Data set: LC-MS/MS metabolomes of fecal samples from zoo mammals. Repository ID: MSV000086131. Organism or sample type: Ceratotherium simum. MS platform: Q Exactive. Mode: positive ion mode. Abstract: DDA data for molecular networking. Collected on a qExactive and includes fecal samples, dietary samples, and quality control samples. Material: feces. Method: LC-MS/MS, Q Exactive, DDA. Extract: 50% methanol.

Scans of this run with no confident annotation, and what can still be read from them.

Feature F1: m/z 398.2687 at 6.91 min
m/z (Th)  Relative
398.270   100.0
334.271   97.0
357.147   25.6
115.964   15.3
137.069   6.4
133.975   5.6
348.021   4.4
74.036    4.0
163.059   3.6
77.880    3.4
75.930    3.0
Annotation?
Ion C20H41NNaO3S+, likely [M+Na]+ of C20H41NO3S; structure open. Another ion of the same compound would help confirm this.
Assigned peaks: m/z 334.271 C19H37NNaO2+; m/z 398.270 C20H41NNaO3S+ precursor

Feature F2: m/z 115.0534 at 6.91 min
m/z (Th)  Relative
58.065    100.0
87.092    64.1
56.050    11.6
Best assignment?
Ion formula probably C9H7+. Possibly formed in the source.

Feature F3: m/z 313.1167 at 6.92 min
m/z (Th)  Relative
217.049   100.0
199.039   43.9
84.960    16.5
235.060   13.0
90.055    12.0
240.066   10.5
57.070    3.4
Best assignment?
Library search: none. Formula candidates: C17H17N2O4+, score 0.76. If right, neutral C17H16N2O4, [M+H]+. If C17H17N2O4+: main product ions: 240.066 C14H10NO3+, 217.049 C12H9O4+, 199.039 C12H7O3+, 90.055 C3H8NO2+.

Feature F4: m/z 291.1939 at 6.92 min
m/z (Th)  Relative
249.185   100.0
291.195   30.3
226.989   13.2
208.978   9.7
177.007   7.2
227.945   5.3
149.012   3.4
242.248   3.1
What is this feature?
Ion formula C18H27O3+; adduct and structure open. A better scan would help confirm this.
Assigned peaks: m/z 249.185 C16H25O2+; m/z 291.195 C18H27O3+ precursor

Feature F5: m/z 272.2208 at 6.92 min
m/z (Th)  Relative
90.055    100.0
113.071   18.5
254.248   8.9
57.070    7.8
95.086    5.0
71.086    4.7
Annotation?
Tentatively the lipid FA 12:0 amide of alanine (C15H29NO3, [M+H]+).
Assigned peaks: m/z 57.070 C4H9+; m/z 71.086 C5H11+; m/z 90.055 C3H8NO2+; m/z 95.086 C7H11+

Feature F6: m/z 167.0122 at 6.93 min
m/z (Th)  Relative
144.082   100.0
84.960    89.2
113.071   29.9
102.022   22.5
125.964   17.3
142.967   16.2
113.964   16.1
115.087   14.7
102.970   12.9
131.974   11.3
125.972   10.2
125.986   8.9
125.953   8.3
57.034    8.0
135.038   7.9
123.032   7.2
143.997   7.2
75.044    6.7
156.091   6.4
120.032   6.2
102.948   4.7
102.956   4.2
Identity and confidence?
Likely calcium adduct ion: CaC5H7N2O2+.

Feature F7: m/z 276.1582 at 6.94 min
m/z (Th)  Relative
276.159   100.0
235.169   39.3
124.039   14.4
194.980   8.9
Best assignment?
Ion formula C16H22NO3+; adduct and structure open. A better scan would help confirm this.

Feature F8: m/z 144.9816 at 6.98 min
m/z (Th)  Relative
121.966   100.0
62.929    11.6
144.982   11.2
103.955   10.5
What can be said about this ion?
Reads as inorganic or metal-containing ion.
